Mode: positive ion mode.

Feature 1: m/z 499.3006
Intense: [327.288 [C20H39O3+]]
Moderate: [328.288; 173.022; 155.010 [C3H8O5P+]]
Faint: [229.038; 224.023; 210.012; 208.063; 175.022; 167.077; 129.105; 111.100; 109.104]
Assignment: Tentatively the lipid LPG 17:0 (C23H47O9P, [M+H]+). Retention 379 s.

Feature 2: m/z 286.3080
Intense: [286.310 [C18H40NO+ (precursor)]; 230.248 [C14H32NO+ (loss of C4H8)]]
Moderate: [231.249; 212.236 [C14H30N+ (loss of C4H10O)]]
Faint: [228.232 [C14H30NO+ (loss of C4H10)]; 174.185 [C10H24NO+]]
Assignment: C18H40NO+; most likely C18H39NO as [M+H]+. No structure assigned. Retention 331 s.

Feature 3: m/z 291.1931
Intense: [249.185 [C16H25O2+ (loss of C2H2O)]]
Moderate: [250.184; 233.154 [C15H21O2+ (loss of C3H6O)]]
Faint: [251.192; 203.105; 202.104; 183.119]
Assignment: Ion formula C18H27O3+; adduct and structure open. A better scan would help confirm this. Retention 350 s.

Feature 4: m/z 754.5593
Intense: [565.520 [C36H69O4+]; 537.489 [C34H65O4+]; 198.974; 195.002]
Moderate: [566.514 [C35H68NO4+]; 538.490; 299.260 [C18H35O3+]; 239.236 [C16H31O+]; 123.121]
Faint: [751.383; 587.498; 580.526; 579.542; 578.483; 509.471 [C36H61O+]; 497.223; 458.098; 395.325; 313.264; 257.236; 247.058 [C6H16O8P+]; 239.130 [C13H19O4+]; 238.974; 235.131; 221.074; 216.987; 207.220; 200.971; 199.977; 176.988; 149.095; 138.138; 137.132 [C10H17+]; 111.122; 109.055; 95.085 [C7H11+]]
Assignment: Ion formula probably C39H81NO10P+. Retention 529 s.

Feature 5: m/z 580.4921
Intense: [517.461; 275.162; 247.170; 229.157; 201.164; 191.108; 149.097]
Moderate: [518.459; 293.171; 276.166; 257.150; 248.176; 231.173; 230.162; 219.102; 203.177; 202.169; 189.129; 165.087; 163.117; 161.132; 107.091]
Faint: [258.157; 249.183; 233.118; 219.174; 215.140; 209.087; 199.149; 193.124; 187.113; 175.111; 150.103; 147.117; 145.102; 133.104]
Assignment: C35H66NO5+; most likely C35H62O5 as [M+NH4]+. No structure assigned. Retention 586 s.

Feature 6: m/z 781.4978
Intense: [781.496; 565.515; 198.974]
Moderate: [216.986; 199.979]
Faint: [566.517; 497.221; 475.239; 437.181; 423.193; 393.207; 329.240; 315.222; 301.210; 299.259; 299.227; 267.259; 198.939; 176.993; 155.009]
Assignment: Ion formula probably C41H75NaO10P+. Retention 607 s.

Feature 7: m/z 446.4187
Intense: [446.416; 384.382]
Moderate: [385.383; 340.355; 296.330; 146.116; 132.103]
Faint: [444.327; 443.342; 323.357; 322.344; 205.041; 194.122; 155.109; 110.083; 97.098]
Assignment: Low-mass fragments fit 132.103 C6H14NO2+. Ranked ion formulas (unconfirmed): C26H56NO4+ 0.13. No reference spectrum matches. Retention 406 s.

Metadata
Organism or sample type: Bacillus subtilis
Acquired on: maXis
Strain: EA-CB0015
Genotype: morphotype S
Dataset: Morphotypes of Bacillus subtilis EA-CB0015
Keywords: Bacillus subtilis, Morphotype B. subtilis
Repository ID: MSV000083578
